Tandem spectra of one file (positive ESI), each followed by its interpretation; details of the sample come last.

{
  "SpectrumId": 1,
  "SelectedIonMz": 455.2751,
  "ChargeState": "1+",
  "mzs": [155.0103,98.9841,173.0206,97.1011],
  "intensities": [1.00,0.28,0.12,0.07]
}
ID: Tentatively the lipid LPG O-15:1 (C21H43O8P, [M+H]+). Confidence 0.50. It comes off at 8.4 min.
Peaks: 97.1011 = C7H13+; 98.9841 = H4O4P+; 155.0103 = C3H8O5P+; 173.0206 = C3H10O6P+

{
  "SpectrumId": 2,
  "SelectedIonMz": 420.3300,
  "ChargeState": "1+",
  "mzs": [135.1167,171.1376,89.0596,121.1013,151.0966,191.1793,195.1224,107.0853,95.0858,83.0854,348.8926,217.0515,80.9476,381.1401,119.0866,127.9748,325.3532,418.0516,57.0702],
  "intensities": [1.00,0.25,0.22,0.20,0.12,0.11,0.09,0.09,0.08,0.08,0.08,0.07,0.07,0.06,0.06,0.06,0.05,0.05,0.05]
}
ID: Likely formula C22H42O6 ([M+NH4]+, ion C22H46NO6+). Confidence 0.72. It comes off at 6.5 min.
Peaks: 57.0702 = C4H9+; 83.0854 = C6H11+; 95.0858 = C7H11+; 107.0853 = C8H11+; 121.1013 = C9H13+; 135.1167 = C10H15+; 151.0966 = C6H15O4+; 171.1376 = C10H19O2+; 191.1793 = C14H23+; 195.1224 = C8H19O5+

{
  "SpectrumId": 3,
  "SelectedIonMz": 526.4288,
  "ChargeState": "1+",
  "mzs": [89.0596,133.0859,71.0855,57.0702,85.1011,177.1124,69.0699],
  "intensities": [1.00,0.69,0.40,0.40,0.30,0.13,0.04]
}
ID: [M+NH4]+ of C27H56O8; a weak lead is CCCCCCCCCCCCCOCCOCCOCCOCCOCCOCCOCCO or something close to it. Class: Organooxygen compounds. Confidence 0.69. It comes off at 8.1 min.
Possible structures for C27H56O8 [M+NH4]+ (probability): CCCCCCCCCCCCCOCCOCCOCCOCCOCCOCCOCCO: 0.69; CC(C)CCCCCCCCCCOCCOCCOCCOCCOCCOCCOCCO: 0.04; none of these: 0.27
Peaks: 57.0702 = C4H9+; 69.0699 = C5H9+; 71.0855 = C5H11+; 85.1011 = C6H13+

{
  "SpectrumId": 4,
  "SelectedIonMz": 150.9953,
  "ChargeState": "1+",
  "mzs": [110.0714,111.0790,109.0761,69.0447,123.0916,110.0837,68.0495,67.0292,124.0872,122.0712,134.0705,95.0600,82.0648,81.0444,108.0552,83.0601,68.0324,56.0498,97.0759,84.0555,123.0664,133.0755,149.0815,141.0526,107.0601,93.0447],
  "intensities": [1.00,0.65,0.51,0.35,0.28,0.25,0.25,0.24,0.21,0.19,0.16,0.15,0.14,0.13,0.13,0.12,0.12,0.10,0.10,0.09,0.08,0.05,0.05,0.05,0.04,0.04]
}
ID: No confident formula. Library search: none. It comes off at 10.8 min.

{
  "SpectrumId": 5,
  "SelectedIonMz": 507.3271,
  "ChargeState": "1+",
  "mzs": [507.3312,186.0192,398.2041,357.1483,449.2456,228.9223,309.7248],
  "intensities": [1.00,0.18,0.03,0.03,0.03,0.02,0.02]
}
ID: Composition C27H48NaO7+; not identified further. This ion alone may not settle the call. It comes off at 7.9 min.

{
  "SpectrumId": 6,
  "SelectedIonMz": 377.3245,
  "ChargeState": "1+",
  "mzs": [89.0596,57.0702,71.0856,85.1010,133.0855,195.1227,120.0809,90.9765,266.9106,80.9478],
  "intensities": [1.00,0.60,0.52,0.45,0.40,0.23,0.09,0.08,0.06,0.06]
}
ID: [M+H]+ of C21H44O5; a weak lead is 2-[2-[2-(2-tridecoxyethoxy)ethoxy]ethoxy]ethanol, CCCCCCCCCCCCCOCCOCCOCCOCCO or something close to it. Confidence 0.57. It comes off at 8.2 min.
Possible structures for C21H44O5 [M+H]+ (probability): 2-[2-[2-(2-tridecoxyethoxy)ethoxy]ethoxy]ethanol, CCCCCCCCCCCCCOCCOCCOCCOCCO: 0.57; none of these: 0.43
Peaks: 57.0702 = C4H9+; 71.0856 = C5H11+; 85.1010 = C6H13+; 195.1227 = C8H19O5+

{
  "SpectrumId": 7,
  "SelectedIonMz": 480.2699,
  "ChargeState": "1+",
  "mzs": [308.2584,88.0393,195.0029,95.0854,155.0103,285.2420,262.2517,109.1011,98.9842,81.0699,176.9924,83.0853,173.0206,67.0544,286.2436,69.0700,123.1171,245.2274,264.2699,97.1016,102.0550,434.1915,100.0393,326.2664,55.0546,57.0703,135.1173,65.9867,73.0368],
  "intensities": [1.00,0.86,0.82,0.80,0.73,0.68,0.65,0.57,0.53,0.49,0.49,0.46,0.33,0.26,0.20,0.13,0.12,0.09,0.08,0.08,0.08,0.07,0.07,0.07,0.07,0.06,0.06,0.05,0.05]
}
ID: Tentative composition C22H43NO8P+. Class: Glycerophospholipids. Confidence 0.68. It comes off at 6.8 min.
Peaks: 55.0546 = C4H7+; 57.0703 = C4H9+; 67.0544 = C5H7+; 69.0700 = C5H9+; 81.0699 = C6H9+; 83.0853 = C6H11+; 88.0393 = C3H6NO2+; 95.0854 = C7H11+; 97.1016 = C7H13+; 98.9842 = H4O4P+; 100.0393 = C4H6NO2+; 102.0550 = C4H8NO2+; 109.1011 = C8H13+; 123.1171 = C9H15+; 135.1173 = C10H15+; 155.0103 = C3H8O5P+; 173.0206 = C3H10O6P+; 262.2517 = C18H32N+; 285.2420 = C17H33O3+; 308.2584 = C19H34NO2+

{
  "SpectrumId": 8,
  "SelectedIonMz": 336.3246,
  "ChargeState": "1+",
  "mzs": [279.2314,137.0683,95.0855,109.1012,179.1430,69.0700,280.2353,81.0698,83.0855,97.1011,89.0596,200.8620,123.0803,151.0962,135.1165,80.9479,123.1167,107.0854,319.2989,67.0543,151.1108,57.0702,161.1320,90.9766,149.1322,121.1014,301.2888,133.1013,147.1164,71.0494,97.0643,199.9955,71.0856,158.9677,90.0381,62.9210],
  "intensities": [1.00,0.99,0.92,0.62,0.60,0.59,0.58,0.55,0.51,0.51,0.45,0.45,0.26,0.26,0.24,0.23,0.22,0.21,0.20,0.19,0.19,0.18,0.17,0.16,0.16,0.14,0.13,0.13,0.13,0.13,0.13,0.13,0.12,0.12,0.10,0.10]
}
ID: Tentative composition C22H42NO+. Confidence 0.53. It comes off at 8.1 min.
Peaks: 57.0702 = C4H9+; 67.0543 = C5H7+; 69.0700 = C5H9+; 71.0494 = C4H7O+; 71.0856 = C5H11+; 81.0698 = C6H9+; 83.0855 = C6H11+; 95.0855 = C7H11+; 97.0643 = C6H9O+; 97.1011 = C7H13+; 107.0854 = C8H11+; 109.1012 = C8H13+; 121.1014 = C9H13+; 123.0803 = C8H11O+; 123.1167 = C9H15+; 133.1013 = C10H13+; 135.1165 = C10H15+; 147.1164 = C11H15+; 149.1322 = C11H17+; 151.1108 = C10H15O+; 161.1320 = C12H17+; 179.1430 = C12H19O+; 301.2888 = C22H37+ loss of H2O + NH3; 319.2989 = C22H39O+ loss of NH3

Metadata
Source: Pan troglodytes
MS platform: Q Exactive
Preparation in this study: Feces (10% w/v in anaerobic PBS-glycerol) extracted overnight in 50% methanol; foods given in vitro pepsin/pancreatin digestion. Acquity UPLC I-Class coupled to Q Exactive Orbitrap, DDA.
Extract: 50% methanol
Material: feces
Method: LC-MS/MS, Q Exactive, DDA
Dataset: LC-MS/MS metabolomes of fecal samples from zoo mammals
